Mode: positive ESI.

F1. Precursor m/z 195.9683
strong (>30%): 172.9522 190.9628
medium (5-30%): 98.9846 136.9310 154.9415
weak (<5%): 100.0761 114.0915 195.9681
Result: Likely inorganic or metal-containing ion. Eluted at 23 s.

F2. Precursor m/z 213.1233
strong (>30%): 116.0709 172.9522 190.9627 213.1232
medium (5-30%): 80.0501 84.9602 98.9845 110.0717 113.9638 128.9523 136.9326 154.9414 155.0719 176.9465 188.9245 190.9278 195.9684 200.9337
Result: Tentative composition C10H17N2O3+. This scan alone may not settle the call. Much of the strong signal is not assigned to this ion. Eluted at 23 s.

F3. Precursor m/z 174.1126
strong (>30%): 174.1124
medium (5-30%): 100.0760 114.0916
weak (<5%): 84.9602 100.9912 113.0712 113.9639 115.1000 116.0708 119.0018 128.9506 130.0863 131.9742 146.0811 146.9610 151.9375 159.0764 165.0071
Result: Likely formula C8H15NO3 ([M+H]+, ion C8H16NO3+). Eluted at 23 s.
Fragment ions: 174.1124: C8H16NO3+ (precursor); 146.0811: C6H12NO3+ loss of C2H4; 130.0863: C6H12NO2+ loss of C2H4O; 116.0708: C5H10NO2+ loss of C3H6O; 114.0916: C6H12NO+ loss of C2H4O2; 100.0760: C5H10NO+ loss of C3H6O2
Structure candidates for C8H15NO3 [M+H]+, most likely first: CC(=O)CC(C)NC(C)C(=O)O 12%; not listed 88%

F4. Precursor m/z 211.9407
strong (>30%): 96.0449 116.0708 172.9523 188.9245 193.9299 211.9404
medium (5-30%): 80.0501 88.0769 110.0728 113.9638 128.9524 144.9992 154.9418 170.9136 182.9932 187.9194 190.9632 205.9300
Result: Probably not a sample metabolite as such: iron adduct ion, FeC3H7NO4Cl+. This scan alone may not settle the call. Eluted at 24 s.

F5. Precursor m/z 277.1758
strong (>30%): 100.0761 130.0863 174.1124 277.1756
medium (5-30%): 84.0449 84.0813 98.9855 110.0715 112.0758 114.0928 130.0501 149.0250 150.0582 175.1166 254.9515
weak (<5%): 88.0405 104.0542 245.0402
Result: Likely formula C12H24N2O5 ([M+H]+, ion C12H25N2O5+). Class: Oxazinanes. This scan alone may not settle the call. Eluted at 25 s.
Fragment ions: 277.1756: C12H25N2O5+ (precursor); 174.1124: C8H16NO3+; 130.0863: C6H12NO2+; 130.0501: C5H8NO3+; 114.0928: C6H12NO+; 112.0758: C6H10NO+; 100.0761: C5H10NO+; 88.0405: C3H6NO2+; 84.0813: C5H10N+; 84.0449: C4H6NO+
Structure candidates for C12H24N2O5 [M+H]+, most likely first: [O-][N+]1(CCOCC[N+]2([O-])CCOCC2)CCOCC1 (in silico) 13%; 4-[2-(2-morpholin-4-yloxyethoxy)ethoxy]morpholine, C(CON1CCOCC1)OCCON1CCOCC1 3%; not listed 84%

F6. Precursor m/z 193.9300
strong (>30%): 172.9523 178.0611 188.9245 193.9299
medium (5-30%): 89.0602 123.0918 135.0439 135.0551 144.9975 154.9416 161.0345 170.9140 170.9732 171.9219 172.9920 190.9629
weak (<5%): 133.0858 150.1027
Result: Probably not a sample metabolite as such: iron adduct ion, FeC3H5NO3Cl+. Eluted at 26 s.

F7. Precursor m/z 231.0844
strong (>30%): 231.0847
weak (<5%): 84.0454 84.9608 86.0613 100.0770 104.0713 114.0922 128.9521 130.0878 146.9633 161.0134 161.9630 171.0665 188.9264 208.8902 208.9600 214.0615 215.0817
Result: Tentative composition C9H12N4NaO2+. This ion alone may not settle the call. Eluted at 26 s.

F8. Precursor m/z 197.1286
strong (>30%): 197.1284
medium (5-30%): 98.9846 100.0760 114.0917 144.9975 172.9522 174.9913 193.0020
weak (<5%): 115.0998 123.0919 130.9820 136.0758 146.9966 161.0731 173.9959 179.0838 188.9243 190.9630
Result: Tentative composition C10H17N2O2+. This scan alone may not settle the call. Eluted at 26 s.

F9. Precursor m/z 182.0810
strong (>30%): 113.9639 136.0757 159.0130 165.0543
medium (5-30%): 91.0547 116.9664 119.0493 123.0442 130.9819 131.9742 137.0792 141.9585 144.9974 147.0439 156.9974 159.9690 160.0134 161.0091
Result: Ion formula C9H12NO3+; adduct and structure open. This scan alone may not settle the call. Much of the strong signal is not assigned to this ion. Eluted at 26 s.

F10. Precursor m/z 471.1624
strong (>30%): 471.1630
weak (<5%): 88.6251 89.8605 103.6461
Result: Tentative composition C20H32KO10+. This ion alone may not settle the call. Eluted at 27 s.

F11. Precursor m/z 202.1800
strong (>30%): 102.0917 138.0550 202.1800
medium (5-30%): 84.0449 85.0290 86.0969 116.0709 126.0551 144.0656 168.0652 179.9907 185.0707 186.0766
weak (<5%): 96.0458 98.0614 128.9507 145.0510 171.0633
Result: Tentative composition C11H24NO2+. Eluted at 27 s.

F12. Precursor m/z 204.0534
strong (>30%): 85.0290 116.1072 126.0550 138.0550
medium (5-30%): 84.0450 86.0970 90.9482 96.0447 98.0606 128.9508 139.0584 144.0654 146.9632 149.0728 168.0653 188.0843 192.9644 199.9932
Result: Tentative composition C8H11KN3O+. This ion alone may not settle the call. Eluted at 27 s.

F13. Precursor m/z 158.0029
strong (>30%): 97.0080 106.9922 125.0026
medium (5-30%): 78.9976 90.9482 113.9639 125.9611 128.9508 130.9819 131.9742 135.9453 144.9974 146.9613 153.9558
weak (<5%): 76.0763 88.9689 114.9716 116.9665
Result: Likely inorganic or metal-containing ion. This scan alone may not settle the call. Eluted at 27 s.

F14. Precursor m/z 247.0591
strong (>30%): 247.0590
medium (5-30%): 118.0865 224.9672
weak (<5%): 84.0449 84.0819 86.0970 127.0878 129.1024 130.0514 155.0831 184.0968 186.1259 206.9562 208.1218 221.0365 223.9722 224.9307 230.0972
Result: Tentative composition C9H12KN4O2+. This ion alone may not settle the call. Eluted at 28 s.

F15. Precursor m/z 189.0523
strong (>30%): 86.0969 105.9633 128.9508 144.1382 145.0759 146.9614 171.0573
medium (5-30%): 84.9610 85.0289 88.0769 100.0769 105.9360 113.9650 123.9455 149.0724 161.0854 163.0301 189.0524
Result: Low-mass fragments fit 85.0289 C4H5O2+. Eluted at 28 s.

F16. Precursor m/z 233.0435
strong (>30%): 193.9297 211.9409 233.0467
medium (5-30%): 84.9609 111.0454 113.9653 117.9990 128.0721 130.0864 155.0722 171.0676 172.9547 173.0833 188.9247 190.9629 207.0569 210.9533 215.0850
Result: Likely inorganic or metal-containing ion. This scan alone may not settle the call. Eluted at 32 s.

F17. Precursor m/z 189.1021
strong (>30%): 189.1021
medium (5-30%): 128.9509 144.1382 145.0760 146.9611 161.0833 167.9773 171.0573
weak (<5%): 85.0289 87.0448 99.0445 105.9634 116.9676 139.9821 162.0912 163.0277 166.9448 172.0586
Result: Likely formula C11H12N2O ([M+H]+, ion C11H13N2O+). Eluted at 33 s.

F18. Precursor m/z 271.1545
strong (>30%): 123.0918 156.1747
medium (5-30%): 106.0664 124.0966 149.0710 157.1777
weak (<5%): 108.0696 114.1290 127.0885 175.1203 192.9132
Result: Tentative composition C15H19N4O+. Eluted at 34 s.
Fragment ions: 149.0710: C8H9N2O+; 123.0918: C7H11N2+; 106.0664: C7H8N+
Structure candidates for C15H18N4O [M+H]+, most likely first: 1,3-bis(5-amino-2-methylphenyl)urea, Cc1ccc(N)cc1NC(=O)Nc1cc(N)ccc1C 45%; 1,3-bis(3-amino-4-methylphenyl)urea, Cc1ccc(NC(=O)Nc2ccc(C)c(N)c2)cc1N 5%; 1,3-bis(3-amino-2-methylphenyl)urea, Cc1c(N)cccc1NC(=O)Nc1cccc(N)c1C 3%; not listed 47%

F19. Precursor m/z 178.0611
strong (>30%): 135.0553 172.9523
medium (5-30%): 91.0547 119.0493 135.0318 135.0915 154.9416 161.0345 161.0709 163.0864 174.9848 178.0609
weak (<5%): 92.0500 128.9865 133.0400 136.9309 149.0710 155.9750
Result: Ion formula C8H8N3O2+; adduct and structure open. Eluted at 36 s.

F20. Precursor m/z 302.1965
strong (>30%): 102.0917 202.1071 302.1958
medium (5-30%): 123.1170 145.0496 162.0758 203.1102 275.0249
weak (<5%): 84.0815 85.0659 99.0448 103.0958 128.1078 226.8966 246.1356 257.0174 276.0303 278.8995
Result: [M+H]+ of C15H27NO5; best candidate, uncertain: CC1(C)CC(O)CC(C)(C)N1CCOC(=O)CCC(=O)O. Eluted at 37 s.
Fragment ions: 302.1958: C15H28NO5+ (precursor); 202.1071: C9H16NO4+; 162.0758: C6H12NO4+; 145.0496: C6H9O4+; 123.1170: C9H15+; 102.0917: C5H12NO+; 85.0659: C5H9O+
Structure candidates for C15H27NO5 [M+H]+, most likely first: CC1(C)CC(O)CC(C)(C)N1CCOC(=O)CCC(=O)O 52%; not listed 48%

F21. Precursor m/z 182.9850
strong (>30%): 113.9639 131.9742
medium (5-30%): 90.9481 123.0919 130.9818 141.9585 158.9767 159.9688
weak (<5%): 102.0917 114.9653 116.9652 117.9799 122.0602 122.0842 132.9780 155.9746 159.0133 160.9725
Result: Likely inorganic or metal-containing ion. Eluted at 37 s.

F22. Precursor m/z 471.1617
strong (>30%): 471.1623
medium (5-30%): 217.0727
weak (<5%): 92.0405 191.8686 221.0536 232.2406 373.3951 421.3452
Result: Ion formula C20H32KO10+; adduct and structure open. This ion alone may not settle the call. Eluted at 38 s.

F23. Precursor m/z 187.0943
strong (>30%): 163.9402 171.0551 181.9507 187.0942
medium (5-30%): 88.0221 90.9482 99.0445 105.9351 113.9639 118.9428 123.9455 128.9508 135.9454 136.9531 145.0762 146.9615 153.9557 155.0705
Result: Likely inorganic or metal-containing ion. This scan alone may not settle the call. Eluted at 39 s.

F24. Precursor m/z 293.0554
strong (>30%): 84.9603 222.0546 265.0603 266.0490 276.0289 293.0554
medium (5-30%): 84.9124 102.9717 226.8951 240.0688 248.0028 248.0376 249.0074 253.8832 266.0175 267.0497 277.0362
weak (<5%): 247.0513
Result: Probably not a sample metabolite as such: iron adduct ion, FeC10H18N2O3Na+. Eluted at 39 s.

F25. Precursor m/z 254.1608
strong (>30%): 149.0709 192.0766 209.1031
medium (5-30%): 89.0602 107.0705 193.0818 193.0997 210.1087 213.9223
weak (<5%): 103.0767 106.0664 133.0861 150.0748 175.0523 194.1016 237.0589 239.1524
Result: Losses from the precursor: C2H7N to 209.1031. Low-mass fragments fit 107.0705 C4H11O3+, 89.0602 C4H9O2+. Eluted at 39 s.

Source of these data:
Species: Homo sapiens
Acquired on: Q Exactive
Preparation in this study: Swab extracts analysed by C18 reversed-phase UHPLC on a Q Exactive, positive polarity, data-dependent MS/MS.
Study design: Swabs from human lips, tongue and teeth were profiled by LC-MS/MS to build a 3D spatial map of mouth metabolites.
Method: C18 RP-UHPLC, Q Exactive, positive mode
Material: mouth swab
Data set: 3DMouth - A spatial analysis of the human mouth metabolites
